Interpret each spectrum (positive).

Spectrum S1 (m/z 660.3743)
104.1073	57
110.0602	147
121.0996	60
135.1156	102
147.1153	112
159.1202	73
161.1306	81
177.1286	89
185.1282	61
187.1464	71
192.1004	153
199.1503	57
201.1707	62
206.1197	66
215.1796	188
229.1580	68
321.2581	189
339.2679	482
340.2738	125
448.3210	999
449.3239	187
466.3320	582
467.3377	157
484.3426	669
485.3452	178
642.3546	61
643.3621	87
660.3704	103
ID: Likely formula C36H53NO10 ([M+H]+, ion C36H54NO10+). Retention 6.0 min.
Assigned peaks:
- m/z 104.1073 C5H14NO+
- m/z 110.0602 C6H8NO+
- m/z 135.1156 C10H15+
- m/z 192.1004 C11H14NO2+
- m/z 215.1796 C16H23+
- m/z 229.1580 C16H21O+
- m/z 339.2679 C24H35O+
- m/z 448.3210 C30H42NO2+
- m/z 466.3320 C30H44NO3+ (loss of C6H10O7)
- m/z 484.3426 C30H46NO4+ (loss of C6H8O6)
- m/z 660.3704 C36H54NO10+ (precursor)

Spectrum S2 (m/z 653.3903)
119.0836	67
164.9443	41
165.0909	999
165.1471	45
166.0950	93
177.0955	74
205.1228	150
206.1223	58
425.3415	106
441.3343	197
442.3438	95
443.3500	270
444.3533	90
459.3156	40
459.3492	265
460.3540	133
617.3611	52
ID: Best ion formula, uncertain: C36H53N4O7+. Retention 6.3 min.
Assigned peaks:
- m/z 165.0909 C10H13O2+
- m/z 425.3415 C29H45O2+
- m/z 441.3343 C29H45O3+
- m/z 442.3438 C32H44N+
- m/z 443.3500 C29H47O3+
- m/z 459.3156 C22H43N4O6+ (loss of C14H10O)
- m/z 459.3492 C32H45NO+•

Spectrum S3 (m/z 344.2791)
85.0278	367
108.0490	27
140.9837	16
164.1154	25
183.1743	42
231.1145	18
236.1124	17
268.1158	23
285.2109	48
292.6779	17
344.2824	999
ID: Small ions: 85.0278 C4H5O2+. Candidate ion formulas, none certain: C19H38NO4+ 0.16. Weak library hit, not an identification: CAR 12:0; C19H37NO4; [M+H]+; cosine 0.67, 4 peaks. Retention 5.8 min.

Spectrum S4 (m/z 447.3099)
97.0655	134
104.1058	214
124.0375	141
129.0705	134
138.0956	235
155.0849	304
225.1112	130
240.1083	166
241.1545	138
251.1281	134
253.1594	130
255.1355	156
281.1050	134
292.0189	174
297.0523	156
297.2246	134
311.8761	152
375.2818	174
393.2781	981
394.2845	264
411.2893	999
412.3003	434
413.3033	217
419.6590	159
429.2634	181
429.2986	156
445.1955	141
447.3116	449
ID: The ion is C27H43O5+. Retention 6.0 min.

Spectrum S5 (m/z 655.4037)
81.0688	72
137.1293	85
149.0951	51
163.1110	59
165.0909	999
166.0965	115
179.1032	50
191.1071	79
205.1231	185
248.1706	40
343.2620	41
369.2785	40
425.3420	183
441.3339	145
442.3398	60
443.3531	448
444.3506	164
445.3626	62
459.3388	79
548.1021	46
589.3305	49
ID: Likely formula C35H58O11 ([M+H]+, ion C35H59O11+). Retention 6.3 min.
Assigned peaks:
- m/z 81.0688 C6H9+
- m/z 149.0951 C10H13O+
- m/z 163.1110 C11H15O+
- m/z 165.0909 C10H13O2+
- m/z 343.2620 C23H35O2+
- m/z 369.2785 C25H37O2+
- m/z 425.3420 C29H45O2+
- m/z 441.3339 C29H45O3+

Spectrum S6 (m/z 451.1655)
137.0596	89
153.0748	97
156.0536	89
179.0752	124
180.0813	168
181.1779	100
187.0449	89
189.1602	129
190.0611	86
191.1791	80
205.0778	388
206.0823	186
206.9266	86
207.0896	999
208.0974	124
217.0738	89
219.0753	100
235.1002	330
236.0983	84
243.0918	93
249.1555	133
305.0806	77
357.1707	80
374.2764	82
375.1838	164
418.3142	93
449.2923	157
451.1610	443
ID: Best ion formula, uncertain: C23H24ClN6O2+. This scan alone may not settle the call. Retention 6.2 min.

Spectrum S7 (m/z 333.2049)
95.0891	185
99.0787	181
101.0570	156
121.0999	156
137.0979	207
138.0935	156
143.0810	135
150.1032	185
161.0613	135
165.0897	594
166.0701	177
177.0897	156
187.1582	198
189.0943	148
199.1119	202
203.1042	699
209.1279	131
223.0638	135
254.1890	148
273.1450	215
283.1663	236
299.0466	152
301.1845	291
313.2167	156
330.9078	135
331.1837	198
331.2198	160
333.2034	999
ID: Best ion formula, uncertain: C20H29O4+. The call may need more than this one scan. Some main peaks are unassigned, so the spectrum may be mixed. Retention 6.5 min.

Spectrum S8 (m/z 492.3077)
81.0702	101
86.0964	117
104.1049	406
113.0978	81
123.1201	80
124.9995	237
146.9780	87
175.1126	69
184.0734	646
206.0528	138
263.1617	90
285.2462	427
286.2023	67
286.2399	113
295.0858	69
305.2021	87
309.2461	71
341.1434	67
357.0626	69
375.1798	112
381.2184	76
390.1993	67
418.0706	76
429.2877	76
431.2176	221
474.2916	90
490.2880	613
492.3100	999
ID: Likely the lipid LPC 16:2 (C24H46NO7P, [M+H]+). Retention 6.2 min.

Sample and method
Source: Homo sapiens
MS platform: maXis 4G
Study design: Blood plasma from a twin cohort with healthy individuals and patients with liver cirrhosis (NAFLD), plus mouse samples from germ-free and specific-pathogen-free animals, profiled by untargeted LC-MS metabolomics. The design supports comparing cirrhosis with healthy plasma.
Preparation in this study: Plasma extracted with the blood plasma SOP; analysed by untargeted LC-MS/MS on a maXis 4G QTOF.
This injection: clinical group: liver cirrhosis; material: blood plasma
Data set: Nobel twin study blood plasma
